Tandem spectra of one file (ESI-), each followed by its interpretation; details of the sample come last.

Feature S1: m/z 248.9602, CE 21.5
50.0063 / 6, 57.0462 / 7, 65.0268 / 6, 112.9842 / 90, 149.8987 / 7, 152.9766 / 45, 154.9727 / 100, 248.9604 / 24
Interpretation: Reads as inorganic or metal-containing ion. tR 923 s.

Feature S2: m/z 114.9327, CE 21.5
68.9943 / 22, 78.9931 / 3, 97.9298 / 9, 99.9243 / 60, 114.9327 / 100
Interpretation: Reads as inorganic or metal-containing ion. This scan alone may not settle the call. tR 924 s.

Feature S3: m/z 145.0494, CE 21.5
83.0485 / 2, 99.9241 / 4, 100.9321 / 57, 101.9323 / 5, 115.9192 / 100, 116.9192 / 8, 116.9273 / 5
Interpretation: Reads as inorganic or metal-containing ion. The spectrum may be mixed. tR 925 s.

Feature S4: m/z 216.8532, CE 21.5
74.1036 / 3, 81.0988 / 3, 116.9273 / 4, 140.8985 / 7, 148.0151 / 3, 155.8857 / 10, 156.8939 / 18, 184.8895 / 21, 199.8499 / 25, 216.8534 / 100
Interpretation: Reads as inorganic or metal-containing ion. tR 928 s.

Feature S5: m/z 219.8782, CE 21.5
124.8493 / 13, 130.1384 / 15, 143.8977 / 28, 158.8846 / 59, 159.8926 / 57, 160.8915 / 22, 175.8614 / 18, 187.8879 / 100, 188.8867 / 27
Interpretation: Reads as inorganic or metal-containing ion. tR 929 s.

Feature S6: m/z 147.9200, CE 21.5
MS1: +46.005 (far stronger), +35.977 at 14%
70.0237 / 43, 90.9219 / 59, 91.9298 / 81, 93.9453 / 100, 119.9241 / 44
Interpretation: Reads as inorganic or metal-containing ion. tR 930 s.

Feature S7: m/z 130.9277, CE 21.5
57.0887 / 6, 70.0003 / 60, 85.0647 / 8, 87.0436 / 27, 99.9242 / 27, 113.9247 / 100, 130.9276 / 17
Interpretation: Reads as inorganic or metal-containing ion. This scan alone may not settle the call. tR 931 s.

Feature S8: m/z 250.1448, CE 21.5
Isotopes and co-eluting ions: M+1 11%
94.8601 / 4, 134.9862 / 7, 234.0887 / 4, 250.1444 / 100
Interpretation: Reads as inorganic or metal-containing ion. This scan alone may not settle the call. tR 931 s.

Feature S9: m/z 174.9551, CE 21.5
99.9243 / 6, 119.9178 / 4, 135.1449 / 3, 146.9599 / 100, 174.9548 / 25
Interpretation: Reads as inorganic or metal-containing ion. tR 932 s.

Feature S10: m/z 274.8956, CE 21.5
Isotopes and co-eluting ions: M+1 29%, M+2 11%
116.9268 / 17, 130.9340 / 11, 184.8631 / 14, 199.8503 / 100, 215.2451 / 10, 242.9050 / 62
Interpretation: Reads as inorganic or metal-containing ion. tR 932 s.

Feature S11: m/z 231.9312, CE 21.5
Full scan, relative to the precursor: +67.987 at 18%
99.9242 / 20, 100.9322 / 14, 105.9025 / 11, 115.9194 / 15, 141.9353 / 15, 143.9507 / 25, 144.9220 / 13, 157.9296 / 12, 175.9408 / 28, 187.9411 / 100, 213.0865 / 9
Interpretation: Reads as inorganic or metal-containing ion. tR 933 s.

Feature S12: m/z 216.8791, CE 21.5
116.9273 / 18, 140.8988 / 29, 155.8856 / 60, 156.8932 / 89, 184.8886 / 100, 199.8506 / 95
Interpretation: Reads as inorganic or metal-containing ion. tR 933 s.

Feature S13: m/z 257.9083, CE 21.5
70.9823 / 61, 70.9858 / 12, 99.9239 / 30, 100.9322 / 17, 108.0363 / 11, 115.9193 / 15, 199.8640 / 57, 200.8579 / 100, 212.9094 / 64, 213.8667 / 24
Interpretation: Reads as inorganic or metal-containing ion. tR 934 s.

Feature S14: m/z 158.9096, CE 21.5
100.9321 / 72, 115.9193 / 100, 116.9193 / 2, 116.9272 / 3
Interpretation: Reads as inorganic or metal-containing ion. The spectrum may be mixed. tR 934 s.

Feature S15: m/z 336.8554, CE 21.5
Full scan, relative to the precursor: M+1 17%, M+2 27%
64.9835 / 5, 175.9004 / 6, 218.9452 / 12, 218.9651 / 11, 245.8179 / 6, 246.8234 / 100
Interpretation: Reads as inorganic or metal-containing ion. This scan alone may not settle the call. tR 934 s.

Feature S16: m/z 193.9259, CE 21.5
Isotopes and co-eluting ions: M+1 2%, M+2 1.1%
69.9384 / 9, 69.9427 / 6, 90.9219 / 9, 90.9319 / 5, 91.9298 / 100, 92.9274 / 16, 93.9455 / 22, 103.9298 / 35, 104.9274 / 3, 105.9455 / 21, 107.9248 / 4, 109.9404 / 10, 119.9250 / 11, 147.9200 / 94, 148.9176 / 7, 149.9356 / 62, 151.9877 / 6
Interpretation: Reads as inorganic or metal-containing ion. tR 935 s.

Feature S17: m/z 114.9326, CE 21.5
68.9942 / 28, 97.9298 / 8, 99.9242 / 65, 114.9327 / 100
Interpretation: Reads as inorganic or metal-containing ion. This scan alone may not settle the call. tR 935 s.

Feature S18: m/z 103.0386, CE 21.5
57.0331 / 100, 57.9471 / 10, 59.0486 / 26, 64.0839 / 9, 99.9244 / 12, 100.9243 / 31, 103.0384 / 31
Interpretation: Precursor loses CH2O2 to 57.0331. The spectrum may be mixed. tR 935 s.

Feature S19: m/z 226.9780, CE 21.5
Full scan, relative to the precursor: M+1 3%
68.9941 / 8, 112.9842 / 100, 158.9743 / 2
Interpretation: Reads as inorganic or metal-containing ion. This scan alone may not settle the call. tR 936 s.

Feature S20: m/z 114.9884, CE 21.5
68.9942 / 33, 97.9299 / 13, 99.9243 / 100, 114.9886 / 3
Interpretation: Reads as inorganic or metal-containing ion. This scan alone may not settle the call. The spectrum may be mixed. tR 936 s.

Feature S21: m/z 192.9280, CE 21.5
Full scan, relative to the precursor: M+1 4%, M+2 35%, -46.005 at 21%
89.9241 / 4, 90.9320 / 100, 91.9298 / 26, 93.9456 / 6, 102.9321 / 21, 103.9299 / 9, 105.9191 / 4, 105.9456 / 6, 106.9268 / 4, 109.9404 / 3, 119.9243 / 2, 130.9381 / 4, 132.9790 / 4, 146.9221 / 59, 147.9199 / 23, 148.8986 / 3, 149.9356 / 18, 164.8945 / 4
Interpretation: Reads as inorganic or metal-containing ion. tR 936 s.

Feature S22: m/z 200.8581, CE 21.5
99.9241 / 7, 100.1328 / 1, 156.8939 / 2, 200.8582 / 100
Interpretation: Reads as inorganic or metal-containing ion. This scan alone may not settle the call. tR 937 s.

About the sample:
Source: Solanum lycopersicum
MS platform: Thermo Q Exactive Plus Orbitrap
Study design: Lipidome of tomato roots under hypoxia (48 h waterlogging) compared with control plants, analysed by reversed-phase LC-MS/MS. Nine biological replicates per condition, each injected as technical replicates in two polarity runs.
This injection: material: roots; strain: Moneymaker; extract: isopropanol/chloroform/methanol lipid extraction; treatment: control (no waterlogging); method: C30 reversed phase, negative mode
Project: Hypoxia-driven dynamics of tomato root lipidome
